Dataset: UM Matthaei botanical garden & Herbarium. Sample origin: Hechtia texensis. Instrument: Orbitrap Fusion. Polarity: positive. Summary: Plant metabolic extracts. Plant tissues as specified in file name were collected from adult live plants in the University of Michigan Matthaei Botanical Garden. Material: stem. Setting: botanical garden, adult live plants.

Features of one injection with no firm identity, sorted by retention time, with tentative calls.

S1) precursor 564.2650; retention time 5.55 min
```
1) peak 121.065 I=1000 = C8H9O+
2) peak 145.049 I=335 = C6H9O4+
3) peak 85.029 I=298 = C4H5O2+
4) peak 127.039 I=111 = C6H7O3+
5) peak 163.060 I=111 = C6H11O5+
6) peak 97.029 I=74 = C5H5O2+
```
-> C25H42NO13+; most likely C25H38O13 as [M+NH4]+. No structure assigned.

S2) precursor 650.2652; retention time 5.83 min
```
1) peak 121.065 I=1000 = C8H9O+
2) peak 127.039 I=808 = C6H7O3+
3) peak 85.029 I=552 = C4H5O2+
4) peak 163.075 I=534 = C10H11O2+
5) peak 105.018 I=531 = C3H5O4+
6) peak 145.049 I=424 = C6H9O4+
7) peak 231.049 I=325 = C9H11O7+
8) peak 159.029 I=265 = C6H7O5+
9) peak 97.029 I=227 = C5H5O2+
10) peak 109.029 I=188 = C6H5O2+
```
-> Ion formula probably C28H44NO16+.

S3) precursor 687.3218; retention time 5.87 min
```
1) peak 219.174 I=1000 = C15H23O+
2) peak 127.039 I=299 = C6H7O3+
3) peak 145.049 I=152 = C6H9O4+
4) peak 237.185 I=124 = C15H25O2+
5) peak 337.014 I=123
6) peak 337.049 I=118
7) peak 163.110 I=78
8) peak 103.039 I=71 = C4H7O3+
9) peak 187.059 I=64
10) peak 487.064 I=63
```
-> Ion formula probably C33H51O15+.

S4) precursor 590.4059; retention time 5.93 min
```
1) peak 102.055 I=1000 = C4H8NO2+
2) peak 393.315 I=485 = C28H41O+
3) peak 590.408 I=235 = precursor
4) peak 74.061 I=195 = C3H8NO+
5) peak 187.148 I=177 = C14H19+
6) peak 411.324 I=147 = C28H43O2+
7) peak 56.050 I=144 = C3H6N+
8) peak 375.304 I=134
9) peak 161.133 I=100 = C12H17+
10) peak 484.376 I=99
```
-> C34H56NO7+; most likely C34H55NO7 as [M+H]+. No structure assigned.

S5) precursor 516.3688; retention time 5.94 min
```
1) peak 391.299 I=1000 = C28H39O+
2) peak 438.338 I=333 = C29H44NO2+ loss of C2H6O3
3) peak 409.308 I=240
4) peak 161.132 I=237 = C12H17+
5) peak 187.148 I=230 = C14H19+
6) peak 516.368 I=226 = precursor
7) peak 498.358 I=222 = C31H48NO4+ loss of H2O
8) peak 456.346 I=184 = C29H46NO3+ loss of C2H4O2
9) peak 99.081 I=175 = C6H11O+
10) peak 100.076 I=175 = C5H10NO+
```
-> C31H50NO5+; most likely C31H49NO5 as [M+H]+. No structure assigned.

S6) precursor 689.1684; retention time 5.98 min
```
1) peak 441.115 I=1000 = C21H22NaO9+
2) peak 689.164 I=279 = precursor
3) peak 645.180 I=164 = C29H34NaO15+ loss of CO2
4) peak 337.046 I=145
5) peak 425.085 I=133
6) peak 440.109 I=104
7) peak 337.006 I=98
8) peak 603.172 I=62
9) peak 120.156 I=48
10) peak 337.110 I=47 = C11H22NaO10+
```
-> Ion formula probably C30H34NaO17+.

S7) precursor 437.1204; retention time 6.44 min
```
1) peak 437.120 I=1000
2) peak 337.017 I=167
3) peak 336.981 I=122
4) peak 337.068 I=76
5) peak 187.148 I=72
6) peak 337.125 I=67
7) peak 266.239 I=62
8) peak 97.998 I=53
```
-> Ion formula probably C22H22NaO8+.

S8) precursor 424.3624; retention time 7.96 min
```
1) peak 89.060 I=1000
2) peak 133.086 I=647
3) peak 407.336 I=260 = C22H47O6+ loss of NH3
4) peak 57.071 I=235 = C4H9+
5) peak 239.148 I=218 = C10H23O6+
6) peak 85.102 I=196 = C6H13+
7) peak 71.086 I=194 = C5H11+
8) peak 177.112 I=153
9) peak 151.096 I=53 = C6H15O4+
10) peak 257.247 I=52
```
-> [M+NH4]+ of C22H46O6; a weak lead is Laureth-5, CCCCCCCCCCCCOCCOCCOCCOCCOCCO or something close to it. Class: Organooxygen compounds.
Ranked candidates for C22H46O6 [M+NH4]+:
  Laureth-5, CCCCCCCCCCCCOCCOCCOCCOCCOCCO (0.65)
  something else (0.35)

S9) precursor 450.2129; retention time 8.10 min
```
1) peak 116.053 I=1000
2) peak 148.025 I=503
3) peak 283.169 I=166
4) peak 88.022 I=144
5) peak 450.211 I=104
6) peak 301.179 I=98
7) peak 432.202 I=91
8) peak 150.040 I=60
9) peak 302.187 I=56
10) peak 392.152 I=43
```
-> Candidate ion formulas, none certain: C24H36NO3S2+ (92% of fragment height). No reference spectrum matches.

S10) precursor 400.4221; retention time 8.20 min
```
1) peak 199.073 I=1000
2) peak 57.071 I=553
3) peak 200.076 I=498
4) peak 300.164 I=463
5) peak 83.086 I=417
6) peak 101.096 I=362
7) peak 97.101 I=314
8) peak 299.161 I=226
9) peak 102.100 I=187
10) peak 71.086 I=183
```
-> By mass alone: 101.096 C6H13O+, 97.101 C7H13+, 83.086 C6H11+, 71.086 C5H11+, 57.071 C4H9+. No confident formula. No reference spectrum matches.
